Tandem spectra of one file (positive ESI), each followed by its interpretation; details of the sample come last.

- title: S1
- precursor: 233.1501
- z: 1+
> 74.060  100 C3H8NO+ loss of C7H13NO3
> 84.045  4
> 86.097  24 C5H12N+ loss of C5H9NO4
> 101.071  3
> 132.102  24 C6H14NO2+ loss of C4H7NO2
> 187.144  14 C9H19N2O2+ loss of CH2O2
> 215.139  5 C10H19N2O3+ loss of H2O
> 233.150  11 C10H21N2O4+ (precursor)
ID: C10H21N2O4+; most likely C10H20N2O4 as [M+H]+. No structure assigned. (p = 0.99). Observed at 3.4 min.
Candidates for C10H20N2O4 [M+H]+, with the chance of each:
  Threonylleucine, CC(C)CC(NC(=O)C(N)C(C)O)C(=O)O 30%
  Thr-Ile, CCC(C)C(NC(=O)C(N)C(C)O)C(=O)O 10%
  other 60%

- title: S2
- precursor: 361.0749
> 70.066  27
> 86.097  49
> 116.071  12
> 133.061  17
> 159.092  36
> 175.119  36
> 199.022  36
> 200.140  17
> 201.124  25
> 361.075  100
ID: Neutral losses: C6H10O5 to 199.022. By mass alone: 159.092 C10H11N2+, 116.071 C5H10NO2+, 86.097 C5H12N+, 70.066 C4H8N+. Observed at 3.0 min.

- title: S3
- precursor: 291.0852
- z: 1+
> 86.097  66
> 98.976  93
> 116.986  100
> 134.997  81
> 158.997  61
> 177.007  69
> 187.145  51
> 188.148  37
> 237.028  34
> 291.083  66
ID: By mass alone: 86.097 C5H12N+. Observed at 2.9 min.

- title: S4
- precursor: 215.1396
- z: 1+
> 70.066  19 C4H8N+ loss of C6H11NO3
> 72.081  54 C4H10N+ loss of C6H9NO3
> 116.071  100 C5H10NO2+ loss of C5H9NO
> 215.140  8 C10H19N2O3+ (precursor)
ID: Likely Valylproline, CC(C)C(N)C(=O)N1CCCC1C(=O)O or a close isomer (C10H18N2O3, [M+H]+). Likely class: Carboxylic acids and derivatives. (p = 0.77). Observed at 2.5 min.
Candidates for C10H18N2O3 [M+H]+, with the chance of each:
  Valylproline, CC(C)C(N)C(=O)N1CCCC1C(=O)O 77%
  other 23%

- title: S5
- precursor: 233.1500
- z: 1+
> 74.060  100 C3H8NO+ loss of C7H13NO3
> 84.045  4
> 86.097  23 C5H12N+ loss of C5H9NO4
> 101.071  3
> 132.102  23 C6H14NO2+ loss of C4H7NO2
> 187.145  13 C9H19N2O2+ loss of CH2O2
> 215.140  5 C10H19N2O3+ loss of H2O
> 233.150  11 C10H21N2O4+ (precursor)
ID: C10H21N2O4+; most likely C10H20N2O4 as [M+H]+. No structure assigned. Likely class: Carboxylic acids and derivatives. (p = 0.99). Observed at 3.2 min.
Candidates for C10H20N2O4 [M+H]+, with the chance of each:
  Threonylleucine, CC(C)CC(NC(=O)C(N)C(C)O)C(=O)O 30%
  Thr-Ile, CCC(C)C(NC(=O)C(N)C(C)O)C(=O)O 10%
  other 60%

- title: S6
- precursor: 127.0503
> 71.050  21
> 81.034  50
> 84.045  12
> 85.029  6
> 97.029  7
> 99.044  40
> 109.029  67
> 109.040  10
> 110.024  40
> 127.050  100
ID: Composition C5H7N2O2+; not identified further. Observed at 2.8 min.

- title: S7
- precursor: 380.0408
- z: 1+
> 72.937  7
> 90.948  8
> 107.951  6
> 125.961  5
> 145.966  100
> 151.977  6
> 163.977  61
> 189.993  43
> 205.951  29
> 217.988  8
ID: Reads as inorganic or metal-containing ion. (p = 0.80). Observed at 2.4 min.

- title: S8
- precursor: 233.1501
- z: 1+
> 72.081  15 C4H10N+ loss of C6H11NO4
> 74.060  100 C3H8NO+ loss of C7H13NO3
> 84.045  5 C4H6NO+ loss of C6H15NO3
> 86.097  32 C5H12N+ loss of C5H9NO4
> 116.071  6 C5H10NO2+ loss of C5H11NO2
> 132.102  25 C6H14NO2+ loss of C4H7NO2
> 134.081  11 C5H12NO3+ loss of C5H9NO
> 187.145  20 C9H19N2O2+ loss of CH2O2
> 215.139  6 C10H19N2O3+ loss of H2O
> 233.150  11 C10H21N2O4+ (precursor)
ID: C10H21N2O4+; most likely C10H20N2O4 as [M+H]+. No structure assigned. (p = 0.95). Observed at 2.9 min.
Candidates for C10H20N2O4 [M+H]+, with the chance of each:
  Threonylleucine, CC(C)CC(NC(=O)C(N)C(C)O)C(=O)O 30%
  Thr-Ile, CCC(C)C(NC(=O)C(N)C(C)O)C(=O)O 10%
  other 60%

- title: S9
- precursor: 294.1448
> 84.045  82 C4H6NO+
> 114.055  20 C5H8NO2+ loss of C9H12N2O2
> 120.081  100 C8H10N+ loss of C6H10N2O4
> 126.055  23 C6H8NO2+ loss of C8H12N2O2
> 130.050  84 C5H8NO3+ loss of C9H12N2O
> 142.050  28 C6H8NO3+ loss of C8H12N2O
> 147.077  49 C5H11N2O3+ loss of C9H9NO
> 194.045  25 C9H8NO4+ loss of C5H12N2
> 230.066  23
> 248.077  47
ID: Likely Phe-Gln, NC(=O)CCC(NC(=O)C(N)Cc1ccccc1)C(=O)O or a close isomer (C14H19N3O4, [M+H]+). (p = 0.79). Observed at 2.7 min.
Candidates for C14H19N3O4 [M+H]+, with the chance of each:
  Phe-Gln, NC(=O)CCC(NC(=O)C(N)Cc1ccccc1)C(=O)O 79%
  other 21%

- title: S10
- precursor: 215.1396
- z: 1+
> 70.066  22 C4H8N+ loss of C6H11NO3
> 72.081  59 C4H10N+ loss of C6H9NO3
> 116.071  100 C5H10NO2+ loss of C5H9NO
> 215.140  9 C10H19N2O3+ (precursor)
ID: Likely Valylproline, CC(C)C(N)C(=O)N1CCCC1C(=O)O or a close isomer (C10H18N2O3, [M+H]+). (p = 0.77). Observed at 2.7 min.
Candidates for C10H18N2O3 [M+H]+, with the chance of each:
  Valylproline, CC(C)C(N)C(=O)N1CCCC1C(=O)O 77%
  other 23%

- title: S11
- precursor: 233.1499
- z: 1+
> 74.060  100 C3H8NO+ loss of C7H13NO3
> 84.045  3
> 86.097  24 C5H12N+ loss of C5H9NO4
> 101.071  3
> 132.102  23 C6H14NO2+ loss of C4H7NO2
> 187.144  13 C9H19N2O2+ loss of CH2O2
> 215.139  5 C10H19N2O3+ loss of H2O
> 233.150  11 C10H21N2O4+ (precursor)
ID: C10H21N2O4+; most likely C10H20N2O4 as [M+H]+. No structure assigned. Likely class: Carboxylic acids and derivatives. (p = 0.99). Observed at 3.5 min.
Candidates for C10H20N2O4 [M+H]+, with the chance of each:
  Threonylleucine, CC(C)CC(NC(=O)C(N)C(C)O)C(=O)O 30%
  Thr-Ile, CCC(C)C(NC(=O)C(N)C(C)O)C(=O)O 10%
  other 60%

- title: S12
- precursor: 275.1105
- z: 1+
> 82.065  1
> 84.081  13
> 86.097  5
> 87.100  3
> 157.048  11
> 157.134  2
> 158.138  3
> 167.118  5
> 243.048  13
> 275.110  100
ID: By mass alone: 167.118 C9H15N2O+, 86.097 C5H12N+, 84.081 C5H10N+, 82.065 C5H8N+. Observed at 3.3 min.

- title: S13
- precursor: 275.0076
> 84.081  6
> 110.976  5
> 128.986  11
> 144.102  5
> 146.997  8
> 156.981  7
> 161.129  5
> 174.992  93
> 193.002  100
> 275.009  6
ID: Reads as metal adduct ion. (p = 0.89). Observed at 2.4 min.

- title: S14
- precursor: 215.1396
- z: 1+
> 70.066  21 C4H8N+ loss of C6H11NO3
> 72.081  55 C4H10N+ loss of C6H9NO3
> 86.097  6 C5H12N+ loss of C5H7NO3
> 116.071  100 C5H10NO2+ loss of C5H9NO
> 215.140  9 C10H19N2O3+ (precursor)
ID: Likely Valylproline, CC(C)C(N)C(=O)N1CCCC1C(=O)O or a close isomer (C10H18N2O3, [M+H]+). (p = 0.77). Observed at 3.3 min.
Candidates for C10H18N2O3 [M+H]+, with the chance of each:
  Valylproline, CC(C)C(N)C(=O)N1CCCC1C(=O)O 77%
  other 23%

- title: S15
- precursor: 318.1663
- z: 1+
> 72.081  23 C4H10N+
> 84.045  15 C4H6NO+
> 86.097  100 C5H12N+
> 102.055  8 C4H8NO2+
> 130.050  9 C5H8NO3+ loss of C8H16N2O3
> 143.118  40 C7H15N2O+ loss of C6H9NO5
> 148.061  23 C5H10NO4+ loss of C8H14N2O2
> 171.113  10 C8H15N2O2+ loss of C5H9NO4
> 185.165  23 C10H21N2O+ loss of C3H3NO5
> 197.129  14 C10H17N2O2+ loss of C3H7NO4
ID: [M+H]+ of C13H23N3O6; a weak lead is Leu-Gly-Glu, CC(C)CC(N)C(=O)NCC(=O)NC(CCC(=O)O)C(=O)O or something close to it. (p = 0.51). Observed at 3.5 min.

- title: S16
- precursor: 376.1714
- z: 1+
> 84.045  18 C4H6NO+
> 86.097  100 C5H12N+
> 102.055  10 C4H8NO2+
> 130.050  12 C5H8NO3+
> 148.061  21 C5H10NO4+
> 183.113  11 C9H15N2O2+ loss of C6H11NO6
> 185.056  9 C7H9N2O4+ loss of C8H17NO4
> 201.124  14 C9H17N2O3+ loss of C6H9NO5
> 229.119  22 C10H17N2O4+ loss of C5H9NO4
> 263.087  22 C9H15N2O7+ loss of C6H11NO
ID: [M+H]+ of C15H25N3O8; a weak lead is Ile-Asp-Glu, CCC(C)C(N)C(=O)NC(CC(=O)O)C(=O)NC(CCC(=O)O)C(=O)O or something close to it. (p = 0.52). Observed at 3.4 min.
Candidates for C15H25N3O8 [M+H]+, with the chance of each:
  Ile-Asp-Glu, CCC(C)C(N)C(=O)NC(CC(=O)O)C(=O)NC(CCC(=O)O)C(=O)O 38%
  Leu-Asp-Glu, CC(C)CC(N)C(=O)NC(CC(=O)O)C(=O)NC(CCC(=O)O)C(=O)O 5%
  other 57%

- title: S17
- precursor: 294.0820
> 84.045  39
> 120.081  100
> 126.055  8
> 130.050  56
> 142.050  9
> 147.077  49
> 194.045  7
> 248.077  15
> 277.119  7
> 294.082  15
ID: Neutral losses: CH2O2 to 248.077. By mass alone: 147.077 C5H11N2O3+, 142.050 C6H8NO3+, 130.050 C5H8NO3+, 126.055 C6H8NO2+, 84.045 C4H6NO+. Observed at 2.8 min.

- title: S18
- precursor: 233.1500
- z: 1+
> 74.060  100 C3H8NO+ loss of C7H13NO3
> 84.045  4 C4H6NO+ loss of C6H15NO3
> 86.097  27 C5H12N+ loss of C5H9NO4
> 101.071  3
> 132.102  25 C6H14NO2+ loss of C4H7NO2
> 187.144  16 C9H19N2O2+ loss of CH2O2
> 215.139  5 C10H19N2O3+ loss of H2O
> 233.150  10 C10H21N2O4+ (precursor)
ID: C10H21N2O4+; most likely C10H20N2O4 as [M+H]+. No structure assigned. (p = 0.99). Observed at 3.0 min.
Candidates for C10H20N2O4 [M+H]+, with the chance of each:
  Threonylleucine, CC(C)CC(NC(=O)C(N)C(C)O)C(=O)O 30%
  Thr-Ile, CCC(C)C(NC(=O)C(N)C(C)O)C(=O)O 10%
  other 60%

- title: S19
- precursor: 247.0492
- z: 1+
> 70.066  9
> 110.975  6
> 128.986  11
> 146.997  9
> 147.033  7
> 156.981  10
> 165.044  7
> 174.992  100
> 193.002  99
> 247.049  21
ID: Reads as metal adduct ion. (p = 0.75). Observed at 2.4 min.

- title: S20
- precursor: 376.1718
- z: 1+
> 84.045  20 C4H6NO+
> 86.097  100 C5H12N+
> 102.055  11 C4H8NO2+
> 129.066  10 C5H9N2O2+
> 134.045  23 C4H8NO4+
> 148.061  10 C5H10NO4+
> 197.129  23 C10H17N2O2+ loss of C5H9NO6
> 215.140  26 C10H19N2O3+ loss of C5H7NO5
> 229.119  11 C10H17N2O4+ loss of C5H9NO4
> 263.088  15 C9H15N2O7+ loss of C6H11NO
ID: [M+H]+ of C15H25N3O8; a weak lead is Ile-Glu-Asp, CCC(C)C(N)C(=O)NC(CCC(=O)O)C(=O)NC(CC(=O)O)C(=O)O or something close to it. Likely class: Polypeptides. (p = 0.52). Observed at 3.2 min.
Candidates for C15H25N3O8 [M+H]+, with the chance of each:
  Ile-Glu-Asp, CCC(C)C(N)C(=O)NC(CCC(=O)O)C(=O)NC(CC(=O)O)C(=O)O 33%
  Leu-Glu-Asp, CC(C)CC(N)C(=O)NC(CCC(=O)O)C(=O)NC(CC(=O)O)C(=O)O 5%
  other 62%

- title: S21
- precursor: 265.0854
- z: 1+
> 88.040  68 C3H6NO2+ loss of C6H11NO3S
> 104.053  65 C4H10NS+ loss of C5H7NO5
> 133.032  55 C5H9O2S+ loss of C4H8N2O3
> 150.059  100 C5H12NO2S+ loss of C4H5NO3
> 157.061  18 C6H9N2O3+ loss of C3H8O2S
> 159.059  29 C6H11N2OS+ loss of C3H6O4
> 171.077  44 C7H11N2O3+ loss of C2H6O2S
> 182.045  15 C8H8NO4+ loss of CH9NOS
> 205.065  18 C7H13N2O3S+ loss of C2H4O2
> 219.080  24 C8H15N2O3S+ loss of CH2O2
ID: [M+H]+ of C9H16N2O5S; a weak lead is Asp-Met, CSCCC(NC(=O)C(N)CC(=O)O)C(=O)O or something close to it. Likely class: Carboxylic acids and derivatives. (p = 0.63). Observed at 2.4 min.
Candidates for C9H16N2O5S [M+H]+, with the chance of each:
  Asp-Met, CSCCC(NC(=O)C(N)CC(=O)O)C(=O)O 63%
  other 37%

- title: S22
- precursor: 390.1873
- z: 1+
> 84.045  51 C4H6NO+
> 86.097  100 C5H12N+
> 102.055  32 C4H8NO2+
> 129.066  19 C5H9N2O2+
> 130.050  20 C5H8NO3+
> 148.061  53 C5H10NO4+
> 197.129  35 C10H17N2O2+ loss of C6H11NO6
> 215.140  49 C10H19N2O3+ loss of C6H9NO5
> 225.124  8 C11H17N2O3+ loss of C5H11NO5
> 243.134  17 C11H19N2O4+ loss of C5H9NO4
ID: [M+H]+ of C16H27N3O8; a weak lead is Glu-Leu-Glu, CC(C)CC(NC(=O)C(N)CCC(=O)O)C(=O)NC(CCC(=O)O)C(=O)O or something close to it. (p = 0.63). Observed at 3.5 min.
Candidates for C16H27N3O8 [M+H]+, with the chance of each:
  Glu-Leu-Glu, CC(C)CC(NC(=O)C(N)CCC(=O)O)C(=O)NC(CCC(=O)O)C(=O)O 63%
  Glu-Ile-Glu, CCC(C)C(NC(=O)C(N)CCC(=O)O)C(=O)NC(CCC(=O)O)C(=O)O 4%
  other 33%

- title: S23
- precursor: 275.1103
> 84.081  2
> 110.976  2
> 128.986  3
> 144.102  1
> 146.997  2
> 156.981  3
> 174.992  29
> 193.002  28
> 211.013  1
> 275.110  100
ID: Composition C10H20NaO7+; not identified further. A better scan would help confirm this. Observed at 2.5 min.

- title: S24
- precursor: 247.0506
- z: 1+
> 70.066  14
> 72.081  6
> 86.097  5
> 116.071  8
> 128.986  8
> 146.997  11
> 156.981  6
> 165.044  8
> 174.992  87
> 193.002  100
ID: Reads as metal adduct ion. (p = 0.75). Observed at 2.5 min.

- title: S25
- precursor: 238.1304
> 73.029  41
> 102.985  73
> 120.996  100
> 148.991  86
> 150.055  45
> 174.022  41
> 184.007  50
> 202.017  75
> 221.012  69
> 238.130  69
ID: Composition C10H16N5O2+; not identified further. A better scan would help confirm this. Some main peaks are unassigned, so the spectrum may be mixed. Observed at 2.5 min.

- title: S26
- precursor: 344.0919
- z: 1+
> 153.066  7 C7H9N2O2+ loss of C6H9NO4S
> 165.066  5 C8H9N2O2+ loss of C5H9NO4S
> 197.038  18 C8H9N2O2S+ loss of C5H9NO4
> 225.070  12 C10H13N2O2S+ loss of C3H5NO4
> 241.065  9 C10H13N2O3S+ loss of C3H5NO3
> 269.059  16 C11H13N2O4S+ loss of C2H5NO2
> 280.075  10 C12H14N3O3S+ loss of CH2O2 + H2O
> 298.086  3 C12H16N3O4S+ loss of CH2O2
> 326.081  29 C13H16N3O5S+ loss of H2O
> 344.092  100 C13H18N3O6S+ (precursor)
ID: C13H18N3O6S+; most likely C13H17N3O6S as [M+H]+. No structure assigned. (p = 0.72). Observed at 2.6 min.

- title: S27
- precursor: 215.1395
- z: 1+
> 70.066  19 C4H8N+ loss of C6H11NO3
> 72.081  56 C4H10N+ loss of C6H9NO3
> 116.071  100 C5H10NO2+ loss of C5H9NO
> 215.140  8 C10H19N2O3+ (precursor)
ID: Likely Valylproline, CC(C)C(N)C(=O)N1CCCC1C(=O)O or a close isomer (C10H18N2O3, [M+H]+). (p = 0.77). Observed at 2.8 min.
Candidates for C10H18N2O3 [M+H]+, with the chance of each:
  Valylproline, CC(C)C(N)C(=O)N1CCCC1C(=O)O 77%
  other 23%

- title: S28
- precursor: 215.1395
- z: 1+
> 70.066  20 C4H8N+ loss of C6H11NO3
> 72.081  56 C4H10N+ loss of C6H9NO3
> 116.071  100 C5H10NO2+ loss of C5H9NO
> 215.140  9 C10H19N2O3+ (precursor)
ID: Likely Valylproline, CC(C)C(N)C(=O)N1CCCC1C(=O)O or a close isomer (C10H18N2O3, [M+H]+). (p = 0.77). Observed at 3.0 min.
Candidates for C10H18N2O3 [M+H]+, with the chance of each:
  Valylproline, CC(C)C(N)C(=O)N1CCCC1C(=O)O 77%
  other 23%

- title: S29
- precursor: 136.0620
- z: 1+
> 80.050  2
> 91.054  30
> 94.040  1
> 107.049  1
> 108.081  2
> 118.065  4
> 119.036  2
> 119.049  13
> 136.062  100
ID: Composition C5H6N5+; not identified further. May be an in-source fragment. Observed at 2.7 min.

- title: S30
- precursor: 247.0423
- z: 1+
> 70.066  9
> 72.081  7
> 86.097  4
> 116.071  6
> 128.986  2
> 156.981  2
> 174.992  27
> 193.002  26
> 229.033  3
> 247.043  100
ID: Unknown. Observed at 2.5 min.

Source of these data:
Sample origin: Solanum lycopersicum
MS platform: Q Exactive
Preparation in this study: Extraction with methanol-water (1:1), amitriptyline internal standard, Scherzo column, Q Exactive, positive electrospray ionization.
Material: Endocarp
Method: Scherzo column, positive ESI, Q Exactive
Extract: methanol-water (1:1)
Study: Tomato Endophyte Positive Mode
